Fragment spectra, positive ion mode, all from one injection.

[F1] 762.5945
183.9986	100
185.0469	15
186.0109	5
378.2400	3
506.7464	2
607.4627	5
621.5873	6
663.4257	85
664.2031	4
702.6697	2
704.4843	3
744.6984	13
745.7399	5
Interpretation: Probably PE 37:0, C42H84NO8P, as [M+H]+. Eluted at 75.3 min.

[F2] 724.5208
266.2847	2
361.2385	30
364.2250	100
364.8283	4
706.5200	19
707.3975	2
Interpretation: Ion formula C41H75NO7P+; adduct and structure open. Likely class: Glycerophospholipids. This scan alone may not settle the call. Eluted at 75.3 min.
Annotated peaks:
  361.2385: C25H31NO+•
  364.2250: C24H30NO2+

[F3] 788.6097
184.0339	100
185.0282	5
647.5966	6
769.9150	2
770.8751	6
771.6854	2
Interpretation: Best ion formula, uncertain: C44H87NO8P+. Eluted at 75.4 min.

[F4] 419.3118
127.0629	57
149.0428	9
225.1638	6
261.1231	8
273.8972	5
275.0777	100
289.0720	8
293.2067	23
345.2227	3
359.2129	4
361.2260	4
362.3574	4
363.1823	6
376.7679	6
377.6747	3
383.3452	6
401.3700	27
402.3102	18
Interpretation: Ion formula C26H43O4+; adduct and structure open. This scan alone may not settle the call. Some main peaks are unassigned, so the spectrum may be mixed. Eluted at 75.4 min.

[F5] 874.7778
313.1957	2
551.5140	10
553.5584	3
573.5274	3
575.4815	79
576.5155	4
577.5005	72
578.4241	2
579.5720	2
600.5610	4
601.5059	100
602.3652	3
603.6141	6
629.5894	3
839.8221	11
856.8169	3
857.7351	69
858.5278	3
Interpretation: Best ion formula, uncertain: C55H104NO6+. Eluted at 75.5 min.

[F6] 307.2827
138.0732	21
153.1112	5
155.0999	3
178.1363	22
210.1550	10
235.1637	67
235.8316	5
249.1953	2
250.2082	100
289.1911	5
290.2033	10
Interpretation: Ion formula C18H35N4+; adduct and structure open. This scan alone may not settle the call. Some main peaks are unassigned, so the spectrum may be mixed. Eluted at 75.6 min.

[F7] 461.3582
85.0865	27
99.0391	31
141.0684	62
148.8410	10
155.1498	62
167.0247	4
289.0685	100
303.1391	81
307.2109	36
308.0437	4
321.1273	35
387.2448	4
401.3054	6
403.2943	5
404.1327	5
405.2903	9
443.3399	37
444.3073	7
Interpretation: Ion formula C29H49O4+; adduct and structure open. This scan alone may not settle the call. Some main peaks are unassigned, so the spectrum may be mixed. Eluted at 75.7 min.

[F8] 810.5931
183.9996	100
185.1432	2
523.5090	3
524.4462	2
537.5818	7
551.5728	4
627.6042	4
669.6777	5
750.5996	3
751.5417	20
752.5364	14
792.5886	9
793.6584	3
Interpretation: A weak lead: PC 36:1, C44H86NO8P, [M+Na]+. This ion alone may not settle the call. Eluted at 75.7 min.

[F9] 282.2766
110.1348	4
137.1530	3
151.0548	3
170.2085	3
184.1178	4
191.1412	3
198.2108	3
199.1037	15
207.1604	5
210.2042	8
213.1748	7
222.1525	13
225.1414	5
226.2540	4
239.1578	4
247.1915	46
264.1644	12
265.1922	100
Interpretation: Best ion formula, uncertain: C18H36NO+. Some main peaks are unassigned, so the spectrum may be mixed. Eluted at 75.8 min.

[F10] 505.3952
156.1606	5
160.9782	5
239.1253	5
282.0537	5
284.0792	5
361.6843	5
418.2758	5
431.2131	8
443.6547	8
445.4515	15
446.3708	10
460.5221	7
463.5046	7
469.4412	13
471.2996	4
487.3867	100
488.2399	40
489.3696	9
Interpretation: Best ion formula, uncertain: C30H53N2O4+. Eluted at 75.8 min.
Annotated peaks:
  239.1253: C13H19O4+
  487.3867: C30H51N2O3+

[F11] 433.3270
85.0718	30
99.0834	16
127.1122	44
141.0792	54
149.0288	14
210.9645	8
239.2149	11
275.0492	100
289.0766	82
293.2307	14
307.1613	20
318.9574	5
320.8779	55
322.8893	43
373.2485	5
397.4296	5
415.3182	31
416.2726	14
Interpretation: Best ion formula, uncertain: C27H45O4+. Some main peaks are unassigned, so the spectrum may be mixed. Eluted at 75.9 min.

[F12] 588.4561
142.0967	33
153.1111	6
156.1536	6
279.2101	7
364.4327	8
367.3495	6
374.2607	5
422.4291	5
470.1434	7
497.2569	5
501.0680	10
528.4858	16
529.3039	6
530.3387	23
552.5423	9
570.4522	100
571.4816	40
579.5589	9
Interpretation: Best ion formula, uncertain: C36H62NO5+. This scan alone may not settle the call. Eluted at 75.9 min.

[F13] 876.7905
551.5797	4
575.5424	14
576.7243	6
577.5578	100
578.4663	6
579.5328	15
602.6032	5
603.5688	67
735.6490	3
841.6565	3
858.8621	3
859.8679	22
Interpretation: Best ion formula, uncertain: C55H106NO6+. This scan alone may not settle the call. Eluted at 76.0 min.

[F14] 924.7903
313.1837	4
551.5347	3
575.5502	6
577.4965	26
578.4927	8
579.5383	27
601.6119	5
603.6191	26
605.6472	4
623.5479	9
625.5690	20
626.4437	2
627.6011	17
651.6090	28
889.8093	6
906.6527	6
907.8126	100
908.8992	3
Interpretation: Best ion formula, uncertain: C59H106NO6+. This scan alone may not settle the call. Eluted at 76.0 min.

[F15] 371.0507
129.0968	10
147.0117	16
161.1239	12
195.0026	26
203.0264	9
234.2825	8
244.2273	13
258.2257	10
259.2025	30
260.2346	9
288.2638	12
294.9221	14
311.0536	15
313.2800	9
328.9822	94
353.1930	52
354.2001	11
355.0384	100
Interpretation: Reads as metal adduct ion. This scan alone may not settle the call. Eluted at 76.1 min.

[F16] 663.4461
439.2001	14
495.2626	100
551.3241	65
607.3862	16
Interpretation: [M+H]+ of C42H63O4P; probably Tris(2,4-di-tert-butylphenyl)phosphate, CC(C)(C)c1ccc(OP(=O)(Oc2ccc(C(C)(C)C)cc2C(C)(C)C)Oc2ccc(C(C)(C)C)cc2C(C)(C)C)c(C(C)(C)C)c1 or a near isomer. Eluted at 76.1 min.
Annotated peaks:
  439.2001: C26H32O4P+
  495.2626: C30H40O4P+
  551.3241: C34H48O4P+
  607.3862: C38H56O4P+
Possible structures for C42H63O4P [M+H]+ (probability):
  0.40 Tris(2,4-di-tert-butylphenyl)phosphate, CC(C)(C)c1ccc(OP(=O)(Oc2ccc(C(C)(C)C)cc2C(C)(C)C)Oc2ccc(C(C)(C)C)cc2C(C)(C)C)c(C(C)(C)C)c1
  0.04 tris(3,5-ditert-butylphenyl) phosphate, CC(C)(C)c1cc(OP(=O)(Oc2cc(C(C)(C)C)cc(C(C)(C)C)c2)Oc2cc(C(C)(C)C)cc(C(C)(C)C)c2)cc(C(C)(C)C)c1
  0.56 something else

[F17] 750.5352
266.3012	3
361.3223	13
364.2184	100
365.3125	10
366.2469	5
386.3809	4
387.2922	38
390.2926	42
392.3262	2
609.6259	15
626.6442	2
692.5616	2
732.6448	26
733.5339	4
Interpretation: Best ion formula, uncertain: C43H77NO7P+. Eluted at 76.2 min.

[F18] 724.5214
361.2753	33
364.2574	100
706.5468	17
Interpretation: Best ion formula, uncertain: C41H75NO7P+. Eluted at 76.4 min.
Annotated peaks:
  361.2753: C26H35N+•
  364.2574: C18H39NO4P+

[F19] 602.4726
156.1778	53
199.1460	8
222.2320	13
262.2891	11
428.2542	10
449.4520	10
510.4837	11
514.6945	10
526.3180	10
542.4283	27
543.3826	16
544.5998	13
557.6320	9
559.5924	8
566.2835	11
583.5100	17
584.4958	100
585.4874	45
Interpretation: Best ion formula, uncertain: C37H64NO5+. This scan alone may not settle the call. Some main peaks are unassigned, so the spectrum may be mixed. Eluted at 76.4 min.

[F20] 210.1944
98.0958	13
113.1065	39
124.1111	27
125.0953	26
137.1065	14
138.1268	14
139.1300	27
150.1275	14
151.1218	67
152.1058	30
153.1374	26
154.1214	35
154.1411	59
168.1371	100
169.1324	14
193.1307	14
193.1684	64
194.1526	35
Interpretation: Ion formula C12H24N3+; adduct and structure open. This scan alone may not settle the call. Some main peaks are unassigned, so the spectrum may be mixed. Eluted at 76.5 min.

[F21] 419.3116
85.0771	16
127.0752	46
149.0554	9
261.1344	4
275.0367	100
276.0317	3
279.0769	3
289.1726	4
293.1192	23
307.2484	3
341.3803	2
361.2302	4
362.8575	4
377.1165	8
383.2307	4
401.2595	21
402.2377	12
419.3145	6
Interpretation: Best ion formula, uncertain: C26H43O4+. Some main peaks are unassigned, so the spectrum may be mixed. Eluted at 76.5 min.

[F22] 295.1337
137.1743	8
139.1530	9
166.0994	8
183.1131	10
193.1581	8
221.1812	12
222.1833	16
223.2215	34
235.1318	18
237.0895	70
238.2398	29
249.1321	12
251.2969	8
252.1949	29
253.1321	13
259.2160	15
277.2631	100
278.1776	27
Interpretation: Reads as siloxane background ion. This scan alone may not settle the call. Eluted at 76.5 min.

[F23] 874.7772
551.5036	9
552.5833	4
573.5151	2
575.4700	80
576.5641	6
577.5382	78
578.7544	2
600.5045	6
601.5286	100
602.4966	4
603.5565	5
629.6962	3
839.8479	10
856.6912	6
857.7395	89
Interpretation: Best ion formula, uncertain: C55H104NO6+. Eluted at 76.6 min.

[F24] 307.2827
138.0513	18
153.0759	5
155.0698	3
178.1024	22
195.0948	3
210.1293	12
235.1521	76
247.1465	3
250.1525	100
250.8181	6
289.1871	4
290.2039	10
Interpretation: Ion formula C18H35N4+; adduct and structure open. This scan alone may not settle the call. Some main peaks are unassigned, so the spectrum may be mixed. Eluted at 76.7 min.

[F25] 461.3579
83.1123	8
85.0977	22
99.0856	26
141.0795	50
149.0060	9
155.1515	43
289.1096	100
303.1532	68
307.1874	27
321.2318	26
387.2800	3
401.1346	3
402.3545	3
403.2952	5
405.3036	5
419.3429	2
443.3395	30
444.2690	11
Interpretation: Ion formula C29H49O4+; adduct and structure open. This scan alone may not settle the call. Some main peaks are unassigned, so the spectrum may be mixed. Eluted at 76.8 min.

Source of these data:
Organism or sample type: Mus musculus
Material: lung
Method: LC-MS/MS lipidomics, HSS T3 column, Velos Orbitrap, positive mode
Strain: C57BL/6J
Study: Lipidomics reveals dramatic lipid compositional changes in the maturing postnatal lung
